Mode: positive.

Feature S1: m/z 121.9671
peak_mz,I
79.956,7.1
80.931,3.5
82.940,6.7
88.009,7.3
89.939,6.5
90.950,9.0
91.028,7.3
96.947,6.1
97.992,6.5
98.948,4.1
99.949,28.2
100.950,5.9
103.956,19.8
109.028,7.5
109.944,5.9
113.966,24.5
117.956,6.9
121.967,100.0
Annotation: Likely inorganic or metal-containing ion. (p = 0.65). RT 6.4 min.

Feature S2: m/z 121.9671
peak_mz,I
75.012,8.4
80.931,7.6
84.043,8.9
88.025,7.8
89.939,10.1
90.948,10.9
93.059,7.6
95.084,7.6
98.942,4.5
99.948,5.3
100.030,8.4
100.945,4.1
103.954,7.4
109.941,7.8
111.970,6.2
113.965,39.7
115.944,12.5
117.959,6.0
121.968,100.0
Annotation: Likely inorganic or metal-containing ion. (p = 0.65). RT 6.3 min.

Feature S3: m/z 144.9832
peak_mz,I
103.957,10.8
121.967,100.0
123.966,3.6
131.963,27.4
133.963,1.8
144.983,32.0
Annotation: Reads as chromium adduct ion (CrC2H7NO3+). A better scan would help confirm this. (p = 0.77). RT 6.3 min.

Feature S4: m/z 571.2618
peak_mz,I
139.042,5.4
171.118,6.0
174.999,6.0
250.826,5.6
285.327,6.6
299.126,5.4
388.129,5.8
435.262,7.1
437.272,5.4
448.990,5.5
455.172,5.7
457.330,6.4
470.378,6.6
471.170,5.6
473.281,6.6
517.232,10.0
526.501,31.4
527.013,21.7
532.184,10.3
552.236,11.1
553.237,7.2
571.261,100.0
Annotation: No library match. No formula scored well. Neutral losses: 3 H2O to 517.232. RT 6.5 min.

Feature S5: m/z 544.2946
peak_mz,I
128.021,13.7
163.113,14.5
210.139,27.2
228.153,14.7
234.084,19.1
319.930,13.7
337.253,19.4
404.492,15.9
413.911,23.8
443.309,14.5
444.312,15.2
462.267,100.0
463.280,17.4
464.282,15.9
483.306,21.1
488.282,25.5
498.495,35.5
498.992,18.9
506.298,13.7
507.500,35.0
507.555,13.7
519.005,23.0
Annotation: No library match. No formula scored well. RT 6.2 min.

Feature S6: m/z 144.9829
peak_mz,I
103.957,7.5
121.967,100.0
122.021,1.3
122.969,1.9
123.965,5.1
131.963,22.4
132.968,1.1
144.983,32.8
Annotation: Likely inorganic or metal-containing ion. (p = 0.80). RT 6.3 min.

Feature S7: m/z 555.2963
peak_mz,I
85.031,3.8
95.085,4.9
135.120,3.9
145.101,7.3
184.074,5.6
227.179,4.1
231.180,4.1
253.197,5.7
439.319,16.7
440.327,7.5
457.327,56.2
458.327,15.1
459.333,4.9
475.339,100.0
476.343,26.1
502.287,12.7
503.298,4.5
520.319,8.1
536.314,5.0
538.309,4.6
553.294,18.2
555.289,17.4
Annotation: The ion is C27H48NaO8S+. A better scan would help confirm this. RT 6.4 min.

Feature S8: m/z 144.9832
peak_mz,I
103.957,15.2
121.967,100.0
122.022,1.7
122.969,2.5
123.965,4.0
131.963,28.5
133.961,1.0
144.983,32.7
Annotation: Reads as chromium adduct ion (CrC2H7NO3+). A better scan would help confirm this. (p = 0.80). RT 6.4 min.

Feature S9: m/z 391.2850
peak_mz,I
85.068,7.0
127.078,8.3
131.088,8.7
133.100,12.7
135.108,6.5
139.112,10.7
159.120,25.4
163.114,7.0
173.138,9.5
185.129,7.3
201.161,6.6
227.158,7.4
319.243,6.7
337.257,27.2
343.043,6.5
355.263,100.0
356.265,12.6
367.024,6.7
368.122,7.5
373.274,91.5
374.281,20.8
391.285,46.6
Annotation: The ion is C24H39O4+. RT 6.4 min.

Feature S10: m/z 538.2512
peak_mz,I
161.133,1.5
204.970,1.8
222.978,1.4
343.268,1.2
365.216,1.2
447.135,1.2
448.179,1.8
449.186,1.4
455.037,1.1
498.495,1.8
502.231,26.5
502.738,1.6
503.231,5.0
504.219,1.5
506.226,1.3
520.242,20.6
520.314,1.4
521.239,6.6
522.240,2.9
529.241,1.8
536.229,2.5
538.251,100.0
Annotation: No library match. No formula scored well. Neutral losses: H2O to 520.242, 2 H2O to 502.231. RT 6.3 min.

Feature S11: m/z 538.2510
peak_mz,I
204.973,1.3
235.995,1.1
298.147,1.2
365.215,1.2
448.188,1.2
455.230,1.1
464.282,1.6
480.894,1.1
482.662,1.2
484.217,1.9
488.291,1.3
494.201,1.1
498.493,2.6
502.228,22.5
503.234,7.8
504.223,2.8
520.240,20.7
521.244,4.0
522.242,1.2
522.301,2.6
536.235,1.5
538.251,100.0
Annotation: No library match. No formula scored well. RT 6.3 min.

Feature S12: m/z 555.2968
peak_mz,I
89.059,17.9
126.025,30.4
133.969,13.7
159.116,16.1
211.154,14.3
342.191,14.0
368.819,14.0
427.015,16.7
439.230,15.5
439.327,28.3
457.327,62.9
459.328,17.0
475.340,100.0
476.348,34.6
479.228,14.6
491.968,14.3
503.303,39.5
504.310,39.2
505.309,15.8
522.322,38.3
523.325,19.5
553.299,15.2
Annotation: C27H48NaO8S+; most likely C27H48O8S as [M+Na]+. No structure assigned. RT 6.5 min.

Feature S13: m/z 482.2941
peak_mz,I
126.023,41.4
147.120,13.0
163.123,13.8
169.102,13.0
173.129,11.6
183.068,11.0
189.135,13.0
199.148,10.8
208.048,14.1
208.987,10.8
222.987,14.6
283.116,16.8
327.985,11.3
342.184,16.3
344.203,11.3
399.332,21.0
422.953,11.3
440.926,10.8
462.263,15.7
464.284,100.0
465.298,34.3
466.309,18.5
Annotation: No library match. No formula scored well. Neutral losses: H2O to 464.284. RT 6.4 min.

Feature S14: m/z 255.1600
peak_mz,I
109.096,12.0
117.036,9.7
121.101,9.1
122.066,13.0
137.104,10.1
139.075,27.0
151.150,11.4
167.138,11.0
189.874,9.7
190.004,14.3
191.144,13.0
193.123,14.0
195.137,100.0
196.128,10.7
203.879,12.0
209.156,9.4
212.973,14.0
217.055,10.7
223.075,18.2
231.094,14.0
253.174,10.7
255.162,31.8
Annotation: The ion is C14H23O4+. A better scan would help confirm this. RT 6.4 min.

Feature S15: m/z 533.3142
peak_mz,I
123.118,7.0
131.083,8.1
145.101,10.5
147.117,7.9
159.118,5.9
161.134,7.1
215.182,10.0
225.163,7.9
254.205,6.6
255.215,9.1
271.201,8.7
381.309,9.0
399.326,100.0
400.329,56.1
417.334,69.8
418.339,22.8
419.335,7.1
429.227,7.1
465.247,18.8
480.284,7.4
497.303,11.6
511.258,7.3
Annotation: C27H49O8S+; most likely C27H48O8S as [M+H]+. No structure assigned. Much of the strong signal is not assigned to this ion. RT 6.4 min.

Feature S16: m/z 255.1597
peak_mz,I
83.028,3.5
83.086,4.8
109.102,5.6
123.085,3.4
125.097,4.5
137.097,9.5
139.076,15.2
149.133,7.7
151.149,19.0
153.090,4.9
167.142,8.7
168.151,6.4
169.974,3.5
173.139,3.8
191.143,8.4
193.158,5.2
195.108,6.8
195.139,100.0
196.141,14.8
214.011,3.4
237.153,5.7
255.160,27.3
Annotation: C14H23O4+; most likely C14H22O4 as [M+H]+. No structure assigned. (p = 0.86). RT 6.4 min.
Peaks: 83.086 C6H11+; 109.102 C8H13+; 125.097 C8H13O+; 137.097 C9H13O+; 139.076 C8H11O2+; 149.133 C11H17+; 151.149 C11H19+; 195.139 C12H19O2+; 255.160 precursor

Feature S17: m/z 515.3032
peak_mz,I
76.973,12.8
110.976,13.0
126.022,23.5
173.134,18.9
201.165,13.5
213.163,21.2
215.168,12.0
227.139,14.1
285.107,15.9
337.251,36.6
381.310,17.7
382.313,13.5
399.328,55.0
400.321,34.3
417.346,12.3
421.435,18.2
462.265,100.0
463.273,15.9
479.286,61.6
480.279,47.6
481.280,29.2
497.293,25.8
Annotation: The ion is C27H47O7S+. A better scan would help confirm this. RT 6.5 min.

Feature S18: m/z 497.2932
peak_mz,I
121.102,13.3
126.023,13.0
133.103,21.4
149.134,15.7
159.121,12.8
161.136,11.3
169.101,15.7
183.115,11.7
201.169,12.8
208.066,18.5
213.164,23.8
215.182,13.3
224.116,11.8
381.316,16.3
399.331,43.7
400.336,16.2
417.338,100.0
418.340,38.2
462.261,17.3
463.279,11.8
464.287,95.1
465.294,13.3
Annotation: Tentative composition C27H45O6S+. RT 6.3 min.

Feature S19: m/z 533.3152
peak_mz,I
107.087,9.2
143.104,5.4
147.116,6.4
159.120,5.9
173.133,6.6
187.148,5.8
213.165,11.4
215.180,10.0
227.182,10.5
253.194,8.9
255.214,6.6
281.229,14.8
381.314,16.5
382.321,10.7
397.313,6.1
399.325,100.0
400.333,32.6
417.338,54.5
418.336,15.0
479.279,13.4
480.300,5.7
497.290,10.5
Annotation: The ion is C27H49O8S+. RT 6.3 min.

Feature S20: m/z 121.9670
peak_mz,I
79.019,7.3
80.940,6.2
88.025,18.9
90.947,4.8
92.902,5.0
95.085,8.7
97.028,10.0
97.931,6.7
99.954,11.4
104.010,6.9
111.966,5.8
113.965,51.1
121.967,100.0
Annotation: Likely inorganic or metal-containing ion. (p = 0.80). RT 6.4 min.

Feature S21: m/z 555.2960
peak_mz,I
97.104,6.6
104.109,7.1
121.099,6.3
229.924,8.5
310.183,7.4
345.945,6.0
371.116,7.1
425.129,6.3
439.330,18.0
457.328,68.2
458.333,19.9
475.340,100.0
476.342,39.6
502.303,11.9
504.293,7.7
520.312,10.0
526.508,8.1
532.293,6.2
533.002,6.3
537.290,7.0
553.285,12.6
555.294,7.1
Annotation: C27H48NaO8S+; most likely C27H48O8S as [M+Na]+. No structure assigned. RT 6.5 min.

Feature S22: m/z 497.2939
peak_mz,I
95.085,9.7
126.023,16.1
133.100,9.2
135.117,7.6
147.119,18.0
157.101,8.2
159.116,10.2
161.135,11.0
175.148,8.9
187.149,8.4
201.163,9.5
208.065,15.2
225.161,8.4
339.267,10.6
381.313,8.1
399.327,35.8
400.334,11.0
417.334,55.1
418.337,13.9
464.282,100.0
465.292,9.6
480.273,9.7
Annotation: Tentative composition C27H45O6S+. A better scan would help confirm this. RT 6.3 min.

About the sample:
Source: Mus musculus
Mass spectrometer: maXis 4G
Preparation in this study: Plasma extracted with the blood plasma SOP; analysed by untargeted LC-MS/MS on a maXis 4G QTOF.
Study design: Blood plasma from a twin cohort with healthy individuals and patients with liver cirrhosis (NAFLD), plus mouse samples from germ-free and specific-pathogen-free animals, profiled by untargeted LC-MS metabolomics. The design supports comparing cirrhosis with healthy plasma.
Group: germ-free mouse
Project: Nobel twin study blood plasma
Repository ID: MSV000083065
